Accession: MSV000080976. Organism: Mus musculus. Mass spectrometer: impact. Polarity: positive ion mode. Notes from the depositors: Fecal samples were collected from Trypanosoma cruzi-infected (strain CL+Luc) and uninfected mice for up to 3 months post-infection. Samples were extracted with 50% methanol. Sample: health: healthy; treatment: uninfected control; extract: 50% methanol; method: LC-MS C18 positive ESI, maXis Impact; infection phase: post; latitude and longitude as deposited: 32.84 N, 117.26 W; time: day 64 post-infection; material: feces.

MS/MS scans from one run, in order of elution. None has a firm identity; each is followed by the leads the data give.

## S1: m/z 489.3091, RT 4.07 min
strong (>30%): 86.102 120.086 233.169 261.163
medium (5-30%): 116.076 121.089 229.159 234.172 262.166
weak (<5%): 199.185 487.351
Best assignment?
Ion C26H41N4O5+, likely [M+H]+ of C26H40N4O5; structure open. Much of the strong signal is not assigned to this ion.

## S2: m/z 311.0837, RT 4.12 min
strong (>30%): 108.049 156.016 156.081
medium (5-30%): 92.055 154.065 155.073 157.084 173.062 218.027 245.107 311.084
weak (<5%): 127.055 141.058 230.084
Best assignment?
Likely Sulfadimethoxine, COc1cc(NS(=O)(=O)c2ccc(N)cc2)nc(OC)n1 (C12H14N4O4S, [M+H]+). Estimated probability 0.79.
Peak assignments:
  92.055 = C3H10NS+
  108.049 = C3H10NOS+
  156.081 = C11H10N+
  245.107 = C12H13N4O2+ (loss of H2O2S)
  311.084 = C12H15N4O4S+ precursor
Possible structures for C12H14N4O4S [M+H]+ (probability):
  Sulfadimethoxine, COc1cc(NS(=O)(=O)c2ccc(N)cc2)nc(OC)n1 (79%)
  sulphamoprine, COc1cc(OC)nc(NS(=O)(=O)c2ccc(N)cc2)n1 (9%)
  Sulfadoxine, COc1ncnc(NS(=O)(=O)c2ccc(N)cc2)c1OC (5%)
  none of these (7%)

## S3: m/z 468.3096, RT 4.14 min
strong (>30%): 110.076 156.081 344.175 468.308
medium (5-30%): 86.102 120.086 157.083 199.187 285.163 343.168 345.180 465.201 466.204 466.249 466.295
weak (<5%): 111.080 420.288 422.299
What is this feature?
Ion formula probably C24H42N3O6+. This scan alone may not settle the call.

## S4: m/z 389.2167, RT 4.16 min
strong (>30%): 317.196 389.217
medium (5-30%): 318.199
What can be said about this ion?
Ion C17H34NaO8+, likely [M+Na]+ of C17H34O8; structure open. This scan alone may not settle the call. Estimated probability 0.76.
Possible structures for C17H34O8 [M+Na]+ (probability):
  CCCCOCCOCCOCCOCCOCCOCCC(=O)O (23%)
  none of these (77%)

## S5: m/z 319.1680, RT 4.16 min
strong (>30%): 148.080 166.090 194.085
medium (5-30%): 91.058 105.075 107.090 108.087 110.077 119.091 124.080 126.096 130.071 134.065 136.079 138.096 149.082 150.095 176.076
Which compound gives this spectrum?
Ion formula probably C17H23N2O4+. This scan alone may not settle the call. Much of the strong signal is not assigned to this ion.

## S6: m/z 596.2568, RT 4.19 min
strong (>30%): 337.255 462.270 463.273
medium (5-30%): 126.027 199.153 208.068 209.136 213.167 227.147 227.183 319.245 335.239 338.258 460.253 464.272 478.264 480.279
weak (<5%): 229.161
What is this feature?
Tentatively 3-Sulfocholyltaurine, CC(CCC(=O)NCCS(=O)(=O)O)C1CCC2C3C(O)CC4CC(OS(=O)(=O)O)CCC4(C)C3CC(O)C12C or a related isomer (C26H45NO10S2, [M+H]+). Likely class: Steroids and steroid derivatives. Estimated probability 0.52.
Peak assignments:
  199.153 = C12H23S+
  209.136 = C13H21S+
  213.167 = C13H25S+
  227.147 = C13H23OS+
  229.161 = C16H21O+
Possible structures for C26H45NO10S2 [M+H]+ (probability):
  3-Sulfocholyltaurine, CC(CCC(=O)NCCS(=O)(=O)O)C1CCC2C3C(O)CC4CC(OS(=O)(=O)O)CCC4(C)C3CC(O)C12C (40%)
  CC(CCC(=O)NCCS(=O)(=O)O)C1CCC2C3C(OS(=O)(=O)O)CC4CC(O)CCC4(C)C3CC(O)C12C (13%)
  CC(CCC(=O)NCCS(=O)(=O)O)C1CCC2C3C(OS(=O)(=O)O)C(O)C4CC(O)CCC4(C)C3CCC12C (6%)
  none of these (41%)

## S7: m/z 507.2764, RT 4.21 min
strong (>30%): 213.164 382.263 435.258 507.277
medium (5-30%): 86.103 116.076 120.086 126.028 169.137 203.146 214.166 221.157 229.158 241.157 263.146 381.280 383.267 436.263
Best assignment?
Formula: undetermined. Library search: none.

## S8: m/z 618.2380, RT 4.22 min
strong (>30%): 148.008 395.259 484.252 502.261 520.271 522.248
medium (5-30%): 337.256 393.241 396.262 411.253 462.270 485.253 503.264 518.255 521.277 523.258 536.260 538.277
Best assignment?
Ion formula probably C26H45NNaO10S2+. Estimated probability 0.69.
Peak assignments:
  148.008 = C4H6NO3S+
  520.271 = C26H43NNaO6S+ (loss of H2O4S)
  536.260 = C24H42NO10S+ (loss of C2H3NaS)
Possible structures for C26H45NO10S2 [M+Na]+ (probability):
  3-Sulfocholyltaurine, CC(CCC(=O)NCCS(=O)(=O)O)C1CCC2C3C(O)CC4CC(OS(=O)(=O)O)CCC4(C)C3CC(O)C12C (20%)
  none of these (80%)

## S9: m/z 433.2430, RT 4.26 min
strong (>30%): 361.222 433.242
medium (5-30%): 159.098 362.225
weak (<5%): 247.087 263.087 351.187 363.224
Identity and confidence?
Ion C19H38NaO9+, likely [M+Na]+ of C19H38O9; structure open. Estimated probability 0.70.
Possible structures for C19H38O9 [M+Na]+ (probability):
  CCCCOCCOCCOCCOCCOCCOCCOCCC(=O)O (23%)
  none of these (77%)

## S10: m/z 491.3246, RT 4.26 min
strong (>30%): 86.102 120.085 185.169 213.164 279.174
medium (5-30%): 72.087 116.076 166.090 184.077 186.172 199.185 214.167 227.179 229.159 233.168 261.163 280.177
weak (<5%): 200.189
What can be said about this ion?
Ion C26H43N4O5+, likely [M+H]+ of C26H42N4O5; structure open.

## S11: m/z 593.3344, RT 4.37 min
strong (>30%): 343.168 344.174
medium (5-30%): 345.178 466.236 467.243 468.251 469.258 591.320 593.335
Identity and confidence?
Ion C33H45N4O6+, likely [M+H]+ of C33H44N4O6; structure open. Estimated probability 0.88.
Peak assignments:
  467.243 = C28H35O6+
  468.251 = C26H34N3O5+
  469.258 = C28H37O6+
  593.335 = C33H45N4O6+ precursor
Possible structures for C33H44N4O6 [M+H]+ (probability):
  CCC1=C(C)C(=O)NC1CC1=NC(=Cc2[nH]c(CC3NC(=O)C(CC)C3C)c(C)c2CCC(=O)O)C(CCC(=O)O)=C1C (in silico) (12%)
  CCC=C(C)C(Cc1[nH]c(C=C2N=C(CC3NC(=O)C(C)=C3CC)C(C)=C2CCC(=O)O)c(CCC(=O)O)c1C)NC=O (4%)
  none of these (84%)

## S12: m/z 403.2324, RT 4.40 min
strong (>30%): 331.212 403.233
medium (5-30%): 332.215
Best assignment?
Ion C18H36NaO8+, likely [M+Na]+ of C18H36O8; structure open. Estimated probability 0.85.
Possible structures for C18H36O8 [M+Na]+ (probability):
  CC(O)COC(C)COC(C)COC(C)COC(C)COCCC(=O)O (30%)
  CCC(C)COCCOCCOCCOCCOCCOCCC(=O)O (12%)
  CC(O)COC(C)COC(C)COC(C)COC(C)COC(C)C(=O)O (in silico) (3%)
  none of these (55%)

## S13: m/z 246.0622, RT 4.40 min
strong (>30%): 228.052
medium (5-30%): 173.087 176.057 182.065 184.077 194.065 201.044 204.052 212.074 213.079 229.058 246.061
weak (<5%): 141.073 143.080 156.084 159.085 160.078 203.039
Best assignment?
Precursor loses H2O to 228.052, C2H2O to 204.052. Tentative formulas, best first: C10H13FNO3S+ (74% of fragment height). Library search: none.

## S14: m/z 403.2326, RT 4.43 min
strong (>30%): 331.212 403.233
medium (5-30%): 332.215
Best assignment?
Ion C18H36NaO8+, likely [M+Na]+ of C18H36O8; structure open. Estimated probability 0.85.
Possible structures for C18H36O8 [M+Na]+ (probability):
  CC(O)COC(C)COC(C)COC(C)COC(C)COCCC(=O)O (30%)
  CCC(C)COCCOCCOCCOCCOCCOCCC(=O)O (12%)
  CC(O)COC(C)COC(C)COC(C)COC(C)COC(C)C(=O)O (in silico) (3%)
  none of these (55%)

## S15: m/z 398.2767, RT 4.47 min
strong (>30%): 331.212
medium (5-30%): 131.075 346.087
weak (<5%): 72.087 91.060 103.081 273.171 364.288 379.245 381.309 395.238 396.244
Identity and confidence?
Ion formula probably C18H40NO8+. This ion alone may not settle the call. Estimated probability 0.81.
Peak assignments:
  331.212 = C17H31O6+ (loss of CH9NO2)

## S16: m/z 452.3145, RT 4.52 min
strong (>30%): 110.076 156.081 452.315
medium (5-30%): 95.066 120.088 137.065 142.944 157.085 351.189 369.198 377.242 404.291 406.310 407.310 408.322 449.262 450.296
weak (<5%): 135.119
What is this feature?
Ion formula C24H42N3O5+; adduct and structure open.

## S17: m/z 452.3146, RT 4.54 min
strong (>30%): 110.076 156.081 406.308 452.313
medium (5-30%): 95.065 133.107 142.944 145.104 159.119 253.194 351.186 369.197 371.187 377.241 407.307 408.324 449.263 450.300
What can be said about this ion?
Ion formula C24H42N3O5+; adduct and structure open. This scan alone may not settle the call.

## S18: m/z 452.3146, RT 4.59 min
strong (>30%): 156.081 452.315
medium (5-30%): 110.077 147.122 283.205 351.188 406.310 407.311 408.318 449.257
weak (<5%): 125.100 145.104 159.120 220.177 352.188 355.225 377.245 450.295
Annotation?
Ion formula probably C24H42N3O5+.

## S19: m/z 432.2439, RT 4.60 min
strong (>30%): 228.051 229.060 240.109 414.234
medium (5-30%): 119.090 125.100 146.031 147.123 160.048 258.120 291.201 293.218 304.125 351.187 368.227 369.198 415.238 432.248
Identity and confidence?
Precursor loses H2O to 414.234, CH2O2 + H2O to 368.227. Formula: undetermined. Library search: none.

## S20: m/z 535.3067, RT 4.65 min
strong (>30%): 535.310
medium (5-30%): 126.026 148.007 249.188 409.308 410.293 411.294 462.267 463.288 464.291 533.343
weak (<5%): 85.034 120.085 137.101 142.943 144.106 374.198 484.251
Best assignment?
Ion C25H47N2O8S+, likely [M+H]+ of C25H46N2O8S; structure open. This scan alone may not settle the call. Estimated probability 0.75.
Peak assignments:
  120.085 = C5H14NS+
  148.007 = C4H6NO3S+
  374.198 = C18H32NO5S+
  463.288 = C22H43N2O6S+ (loss of C3H4O2)
  535.310 = C25H47N2O8S+ precursor
Possible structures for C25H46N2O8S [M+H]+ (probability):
  C[N+](C)(C)CC(CC(=O)[O-])OC(=O)CCCCCCCC=CCCCCCC(=O)NCCS(=O)(=O)O (in silico) (16%)
  none of these (84%)

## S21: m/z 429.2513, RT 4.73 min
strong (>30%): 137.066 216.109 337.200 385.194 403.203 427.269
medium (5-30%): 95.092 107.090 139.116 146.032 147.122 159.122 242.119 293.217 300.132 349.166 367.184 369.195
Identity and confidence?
Ion formula probably C23H33N4O4+. The call may need more than this one scan.

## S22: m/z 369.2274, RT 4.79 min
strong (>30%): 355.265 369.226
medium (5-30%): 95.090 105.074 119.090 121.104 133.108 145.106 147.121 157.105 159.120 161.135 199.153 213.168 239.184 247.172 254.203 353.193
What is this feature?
Ion formula C18H34NaO6+; adduct and structure open. This ion alone may not settle the call.

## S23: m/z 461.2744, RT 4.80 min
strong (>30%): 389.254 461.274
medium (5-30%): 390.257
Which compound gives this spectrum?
Ion C21H42NaO9+, likely [M+Na]+ of C21H42O9; structure open. Estimated probability 0.78.
Possible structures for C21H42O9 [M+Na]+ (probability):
  CC(O)COC(C)COC(C)COC(C)COC(C)COC(C)COCCC(=O)O (24%)
  CC(O)COC(C)COC(C)COC(C)COC(C)COC(C)COC(C)C(=O)O (in silico) (11%)
  none of these (65%)

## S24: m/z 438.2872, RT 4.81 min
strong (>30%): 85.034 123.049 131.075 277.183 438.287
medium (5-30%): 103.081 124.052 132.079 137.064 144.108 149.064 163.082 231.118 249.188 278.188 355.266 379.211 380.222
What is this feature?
Ion formula probably C24H40NO6+. This scan alone may not settle the call.

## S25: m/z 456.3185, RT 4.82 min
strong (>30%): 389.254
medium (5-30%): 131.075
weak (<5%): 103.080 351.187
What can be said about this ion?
Ion C21H46NO9+, likely [M+NH4]+ of C21H42O9; structure open. This scan alone may not settle the call. Estimated probability 0.71.
